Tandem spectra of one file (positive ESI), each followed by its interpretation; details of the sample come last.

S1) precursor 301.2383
strong (>30%): 283.228 [C17H31O3+ (loss of H2O)] 209.191 [C14H25O+ (loss of C3H8O3)] 191.181
medium (5-30%): 301.240 [C17H33O4+ precursor] 227.202 210.189 192.178 121.101 [C9H13+] 109.099 90.054
ID: Best ion formula, uncertain: C17H33O4+. This scan alone may not settle the call. Elutes at 6.1 min.

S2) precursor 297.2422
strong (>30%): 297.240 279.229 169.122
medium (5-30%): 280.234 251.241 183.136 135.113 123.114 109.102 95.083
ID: The ion is C18H33O3+. Elutes at 6.4 min.

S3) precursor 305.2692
strong (>30%): 305.270 [C17H37O4+ precursor] 151.097 [C6H15O4+] 133.087 89.059
medium (5-30%): 303.148 194.194 155.180 [C11H23+] 152.098 107.087 97.095
ID: Likely formula C17H36O4 ([M+H]+, ion C17H37O4+). This scan alone may not settle the call. Elutes at 6.3 min.
Chance of each structure for C17H36O4 [M+H]+: 2-[2-(2-undecoxyethoxy)ethoxy]ethanol, CCCCCCCCCCCOCCOCCOCCO (0.25); 2-[2-[2-(3-methyldecoxy)ethoxy]ethoxy]ethanol, CCCCCCCC(C)CCOCCOCCOCCO (0.05); 2-[2-[2-(2-methyldecoxy)ethoxy]ethoxy]ethanol, CCCCCCCCC(C)COCCOCCOCCO (0.04); not listed (0.66)

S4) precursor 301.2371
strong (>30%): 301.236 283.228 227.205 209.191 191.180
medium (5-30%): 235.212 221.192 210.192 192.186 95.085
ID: The ion is C17H33O4+. This scan alone may not settle the call. Elutes at 6.0 min.

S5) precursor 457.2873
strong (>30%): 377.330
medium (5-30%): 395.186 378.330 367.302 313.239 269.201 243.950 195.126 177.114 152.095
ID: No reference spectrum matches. Formula: undetermined. Mass differences fit SO3 to 377.330. Elutes at 6.2 min.

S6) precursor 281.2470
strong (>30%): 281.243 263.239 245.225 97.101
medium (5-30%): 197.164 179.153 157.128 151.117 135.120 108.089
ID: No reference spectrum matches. Formula: undetermined. Mass differences fit 2 H2O to 245.225. Small ions: 97.101 C7H13+. Elutes at 6.2 min.

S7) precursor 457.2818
strong (>30%): 378.331 377.328 [C21H45O5+ (loss of SO3)]
medium (5-30%): 438.348 409.259 [C20H41O6S+ (loss of CH4O2)] 377.272 [C20H41O4S+ (loss of CH4O4)] 375.076 292.261 196.133 195.124 [C8H19O5+] 177.111 [C8H17O4+]
ID: Best ion formula, uncertain: C21H45O8S+. Elutes at 6.3 min.
Chance of each structure for C21H44O8S [M+H]+: CCCCCCCCCCCCCOCCOCCOCCOCCOS(=O)(=O)O (0.38); CCCCCCCCCCCCOCCOCCOCCOCC(C)OS(=O)(=O)O (0.05); not listed (0.57)

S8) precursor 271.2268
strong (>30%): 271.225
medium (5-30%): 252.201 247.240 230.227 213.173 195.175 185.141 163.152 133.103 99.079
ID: The ion is C16H31O3+. This scan alone may not settle the call. Elutes at 5.9 min.

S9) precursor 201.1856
strong (>30%): 201.184 [C12H25O2+ precursor]
medium (5-30%): 149.112 103.076 [C5H11O2+ (loss of C7H14)] 89.060
weak (<5%): 183.135 176.975 145.124 138.141 125.094 85.101 [C6H13+]
ID: Best ion formula, uncertain: C12H25O2+. Elutes at 6.3 min.
Chance of each structure for C12H24O2 [M+H]+: Decyl acetate, CCCCCCCCCCOC(C)=O (0.38); not listed (0.62)

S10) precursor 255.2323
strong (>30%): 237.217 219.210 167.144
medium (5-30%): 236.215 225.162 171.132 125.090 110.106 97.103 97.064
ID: Likely formula C16H30O2 ([M+H]+, ion C16H31O2+). Much of the strong signal is not assigned to this ion. Elutes at 5.9 min.

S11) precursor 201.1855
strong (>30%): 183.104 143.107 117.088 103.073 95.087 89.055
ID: The ion is C12H25O2+. This scan alone may not settle the call. Elutes at 6.2 min.

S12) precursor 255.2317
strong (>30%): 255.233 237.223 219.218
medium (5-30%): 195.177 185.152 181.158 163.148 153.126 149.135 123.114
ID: The ion is C16H31O2+. Elutes at 6.1 min.

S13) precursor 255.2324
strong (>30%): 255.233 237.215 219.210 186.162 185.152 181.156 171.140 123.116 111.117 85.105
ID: Best ion formula, uncertain: C16H31O2+. Much of the strong signal is not assigned to this ion. Elutes at 6.0 min.

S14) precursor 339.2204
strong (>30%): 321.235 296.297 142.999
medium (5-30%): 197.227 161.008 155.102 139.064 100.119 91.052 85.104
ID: Best ion formula, uncertain: C16H35O5S+. This scan alone may not settle the call. Much of the strong signal is not assigned to this ion. Elutes at 6.2 min.

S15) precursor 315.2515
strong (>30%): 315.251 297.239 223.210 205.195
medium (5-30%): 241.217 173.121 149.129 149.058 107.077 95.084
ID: The ion is C18H35O4+. Elutes at 6.4 min.

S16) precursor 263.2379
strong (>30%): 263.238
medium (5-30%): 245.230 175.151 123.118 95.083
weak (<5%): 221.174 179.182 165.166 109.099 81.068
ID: Best ion formula, uncertain: C18H31O+. Elutes at 6.1 min.

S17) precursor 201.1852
strong (>30%): 201.184 [C12H25O2+ precursor]
medium (5-30%): 103.075 [C5H11O2+ (loss of C7H14)]
weak (<5%): 145.128 117.090 [C6H13O2+ (loss of C6H12)] 111.085 101.057 97.101 [C7H13+] 95.085 [C7H11+] 90.059 89.059
ID: [M+H]+ of C12H24O2; probably Dodecanoic acid, CCCCCCCCCCCC(=O)O or a near isomer. Class: Fatty Acyls. Elutes at 6.3 min.
Chance of each structure for C12H24O2 [M+H]+: Dodecanoic acid, CCCCCCCCCCCC(=O)O (0.73); not listed (0.27)

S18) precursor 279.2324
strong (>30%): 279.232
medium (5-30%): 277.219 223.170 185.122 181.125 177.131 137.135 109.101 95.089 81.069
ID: The ion is C18H31O2+. Elutes at 5.9 min.

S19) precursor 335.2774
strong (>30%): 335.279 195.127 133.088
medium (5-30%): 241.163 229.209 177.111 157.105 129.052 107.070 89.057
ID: The ion is C18H39O5+. This scan alone may not settle the call. Much of the strong signal is not assigned to this ion. Elutes at 6.0 min.

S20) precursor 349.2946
strong (>30%): 349.291 [C19H41O5+ precursor] 195.122 [C8H19O5+]
medium (5-30%): 243.228 227.195 196.128 177.111 133.085 89.059
weak (<5%): 305.267 [C17H37O4+ (loss of C2H4O)] 98.102
ID: Likely formula C19H40O5 ([M+H]+, ion C19H41O5+). This scan alone may not settle the call. Elutes at 6.3 min.
Chance of each structure for C19H40O5 [M+H]+: 2-[2-[2-(2-undecoxyethoxy)ethoxy]ethoxy]ethanol, CCCCCCCCCCCOCCOCCOCCOCCO (0.30); 2-[2-[2-[2-(2-methyldecoxy)ethoxy]ethoxy]ethoxy]ethanol, CCCCCCCCC(C)COCCOCCOCCOCCO (0.05); 2-[2-[2-[2-(3-methyldecoxy)ethoxy]ethoxy]ethoxy]ethanol, CCCCCCCC(C)CCOCCOCCOCCOCCO (0.05); 2-[2-[2-(2-undecan-5-yloxyethoxy)ethoxy]ethoxy]ethanol, CCCCCCC(CCCC)OCCOCCOCCOCCO (0.05); not listed (0.55)

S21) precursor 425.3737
strong (>30%): 322.310 [C21H40NO+]
medium (5-30%): 425.375 [C25H49N2O3+ precursor] 379.183 323.311
ID: Likely formula C25H48N2O3 ([M+H]+, ion C25H49N2O3+). This scan alone may not settle the call. Elutes at 6.1 min.
Chance of each structure: CCCCCCCCC=CCCCCCCCC(=O)NCCC[N+](C)(C)CC(=O)[O-] as [M+H]+ (0.34); CCCCCCCCC=CCCCCCCCC(=O)NCCC[N+](C)(C)CC(=O)O as [M]+ (0.17); CCCCCCC=CCCCCCCCCCC(=O)NCCC[N+](C)(C)CC(=O)[O-] as [M+H]+ (0.05); not listed (0.44)

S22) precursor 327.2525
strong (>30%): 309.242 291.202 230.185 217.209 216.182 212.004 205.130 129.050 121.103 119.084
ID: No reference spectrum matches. Formula: undetermined. Mass differences fit H2O to 309.242. Elutes at 6.1 min.

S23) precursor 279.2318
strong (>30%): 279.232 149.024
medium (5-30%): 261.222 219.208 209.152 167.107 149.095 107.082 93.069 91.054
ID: The ion is C18H31O2+. This scan alone may not settle the call. Elutes at 6.3 min.

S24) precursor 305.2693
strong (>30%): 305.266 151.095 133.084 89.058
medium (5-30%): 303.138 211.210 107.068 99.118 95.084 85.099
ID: The ion is C17H37O4+. This scan alone may not settle the call. Much of the strong signal is not assigned to this ion. Elutes at 6.3 min.

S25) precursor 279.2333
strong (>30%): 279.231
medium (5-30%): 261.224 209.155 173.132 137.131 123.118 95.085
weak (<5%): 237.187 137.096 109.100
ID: Best ion formula, uncertain: C18H31O2+. Elutes at 5.9 min.

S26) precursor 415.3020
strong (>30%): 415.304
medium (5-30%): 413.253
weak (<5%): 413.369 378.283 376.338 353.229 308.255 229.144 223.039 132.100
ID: The ion is C21H44NaO6+. This ion alone may not settle the call. Elutes at 6.4 min.

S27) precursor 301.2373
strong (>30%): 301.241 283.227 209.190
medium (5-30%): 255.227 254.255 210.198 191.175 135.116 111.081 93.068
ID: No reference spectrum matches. Ranked ion formulas (unconfirmed): C17H33O4+ (score 0.77, explains 45%). If right, neutral C17H32O4, [M+H]+. If C17H33O4+: assigned ions: 283.227 C17H31O3+, 209.190 C14H25O+, 135.116 C10H15+, 111.081 C7H11O+. Mass differences fit H2O to 283.227. Elutes at 6.0 min.

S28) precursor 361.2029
strong (>30%): 281.245 [C16H34NaO2+ (loss of SO3)]
medium (5-30%): 359.202 345.279 250.082 163.075 149.059 125.091 111.118 105.035 [C4H9OS+] 99.047
ID: Best ion formula, uncertain: C16H34NaO5S+. This ion alone may not settle the call. Elutes at 6.2 min.

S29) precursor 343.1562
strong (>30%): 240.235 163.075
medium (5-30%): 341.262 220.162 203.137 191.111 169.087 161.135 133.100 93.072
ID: The ion is C20H23O5+. This scan alone may not settle the call. Much of the strong signal is not assigned to this ion. Elutes at 6.0 min.

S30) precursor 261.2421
strong (>30%): 107.070 [C4H11O3+]
medium (5-30%): 243.155 206.197 201.184 [C12H25O2+ (loss of C3H8O)] 200.205 95.049
weak (<5%): 215.252
ID: Best ion formula, uncertain: C15H33O3+. Elutes at 6.4 min.

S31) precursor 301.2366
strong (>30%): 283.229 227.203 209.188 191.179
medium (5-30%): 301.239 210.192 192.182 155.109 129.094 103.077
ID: The ion is C17H33O4+. This scan alone may not settle the call. Elutes at 6.0 min.

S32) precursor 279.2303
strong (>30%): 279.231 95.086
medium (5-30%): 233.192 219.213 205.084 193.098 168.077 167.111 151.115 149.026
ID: The ion is C18H31O2+. This scan alone may not settle the call. Elutes at 6.4 min.

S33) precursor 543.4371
strong (>30%): 273.229 272.220 [C15H30NO3+]
medium (5-30%): 526.331 524.372 509.359 353.206 249.145 [C10H21N2O5+] 228.149 163.112 [C11H15O+] 89.055
ID: The ion is C30H59N2O6+. This scan alone may not settle the call. Elutes at 5.8 min.

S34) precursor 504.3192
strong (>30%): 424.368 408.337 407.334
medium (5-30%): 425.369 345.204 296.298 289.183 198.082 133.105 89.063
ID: Best ion formula, uncertain: C22H50NO9S+. This scan alone may not settle the call. Elutes at 5.9 min.

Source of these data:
Species: Homo sapiens
Acquired on: maXis
Preparation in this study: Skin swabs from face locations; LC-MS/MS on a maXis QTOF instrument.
Time: day 14, 24 hours after use
Treatment: Colgate facial cleanser
Material: facial skin swab
Study: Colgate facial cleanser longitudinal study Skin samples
Tags: Facial cleanser, skin, temporal
